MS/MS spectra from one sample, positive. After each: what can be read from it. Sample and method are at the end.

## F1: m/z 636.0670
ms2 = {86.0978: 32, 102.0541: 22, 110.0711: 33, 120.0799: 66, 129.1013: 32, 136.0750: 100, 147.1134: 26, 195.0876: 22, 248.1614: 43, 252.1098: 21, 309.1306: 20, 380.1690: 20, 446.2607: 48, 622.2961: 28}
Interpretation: Fragments with one fitting formula: 102.0541 C4H8NO2+. Observed at 4.0 min.

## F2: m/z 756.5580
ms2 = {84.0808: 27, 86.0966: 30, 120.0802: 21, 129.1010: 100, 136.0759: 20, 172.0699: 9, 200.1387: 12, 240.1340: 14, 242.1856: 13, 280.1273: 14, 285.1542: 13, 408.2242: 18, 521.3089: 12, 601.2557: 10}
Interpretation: Fragments with one fitting formula: 120.0802 C8H10N+, 86.0966 C5H12N+, 84.0808 C5H10N+. Possible markers: 120.0802 (phenylalanine immonium), 86.0966 (leucine or isoleucine immonium), 84.0808 (lysine or pipecolate immonium). Observed at 4.1 min.

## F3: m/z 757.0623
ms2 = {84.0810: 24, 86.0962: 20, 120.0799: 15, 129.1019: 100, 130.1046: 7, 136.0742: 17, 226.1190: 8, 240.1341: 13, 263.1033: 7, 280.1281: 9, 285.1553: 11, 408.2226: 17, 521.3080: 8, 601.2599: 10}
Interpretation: Fragments with one fitting formula: 86.0962 C5H12N+, 84.0810 C5H10N+. Possible markers: 86.0962 (leucine or isoleucine immonium), 84.0810 (lysine or pipecolate immonium). Observed at 4.1 min.

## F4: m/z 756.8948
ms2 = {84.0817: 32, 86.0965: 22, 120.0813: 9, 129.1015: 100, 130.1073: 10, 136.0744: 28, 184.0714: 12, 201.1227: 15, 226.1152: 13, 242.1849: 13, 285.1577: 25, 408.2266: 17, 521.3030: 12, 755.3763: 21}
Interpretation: Fragments with one fitting formula: 86.0965 C5H12N+, 84.0817 C5H10N+. Possible markers: 84.0817 (lysine or pipecolate immonium). Observed at 4.2 min.

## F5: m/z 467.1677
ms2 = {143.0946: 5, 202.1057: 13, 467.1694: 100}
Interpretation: The ion is C24H28NaO8+. Another ion of the same compound would help confirm this. Observed at 4.8 min.

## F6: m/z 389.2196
ms2 = {123.1157: (3, "C9H15+"), 202.1043: 4, 229.1090: 3, 389.2190: (100, "C23H30N2NaO2+ precursor")}
Interpretation: Best ion formula, uncertain: C23H30N2NaO2+. A better scan would help confirm this. Observed at 5.4 min.

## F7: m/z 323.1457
ms2 = {127.0706: 4, 139.0714: (6, "C6H12NaO2+ loss of C9H12O4"), 209.1499: 100, 210.1514: 16, 251.1238: 3, 258.9073: 3, 321.2774: 9, 323.1450: (35, "C15H24NaO6+ precursor")}
Interpretation: The ion is C15H24NaO6+. A better scan would help confirm this. Observed at 5.4 min.

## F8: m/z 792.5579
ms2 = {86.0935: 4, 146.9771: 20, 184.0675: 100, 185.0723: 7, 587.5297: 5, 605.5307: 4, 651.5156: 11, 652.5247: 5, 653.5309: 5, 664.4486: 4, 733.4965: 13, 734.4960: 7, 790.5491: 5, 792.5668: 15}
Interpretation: Best ion formula, uncertain: C45H79NO8P+. A better scan would help confirm this. Much of the strong signal is not assigned to this ion. Observed at 9.4 min.

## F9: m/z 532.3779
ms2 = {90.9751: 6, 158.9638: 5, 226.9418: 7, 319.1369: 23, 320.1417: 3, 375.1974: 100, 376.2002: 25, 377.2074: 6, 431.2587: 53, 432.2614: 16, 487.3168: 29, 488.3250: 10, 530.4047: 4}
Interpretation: Losses from the precursor: C2H7N to 487.3168. Formula candidates: C26H55NNaO8+ 0.09. Observed at 9.5 min.

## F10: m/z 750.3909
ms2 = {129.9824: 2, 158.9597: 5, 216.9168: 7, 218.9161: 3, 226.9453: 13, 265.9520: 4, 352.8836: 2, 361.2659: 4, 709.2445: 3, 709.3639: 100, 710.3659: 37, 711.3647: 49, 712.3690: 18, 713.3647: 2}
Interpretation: Formula candidates: C34H66KNO12P+ 0.13. Observed at 10.7 min.

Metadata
Source: Mus musculus
MS platform: impact
Study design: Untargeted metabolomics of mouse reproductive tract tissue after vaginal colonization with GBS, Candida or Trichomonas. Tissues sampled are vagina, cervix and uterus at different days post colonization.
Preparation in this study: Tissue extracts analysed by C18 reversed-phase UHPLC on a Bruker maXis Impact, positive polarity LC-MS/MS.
Run details: method: C18 RP-UHPLC positive maXis Impact; material: cervix
Repository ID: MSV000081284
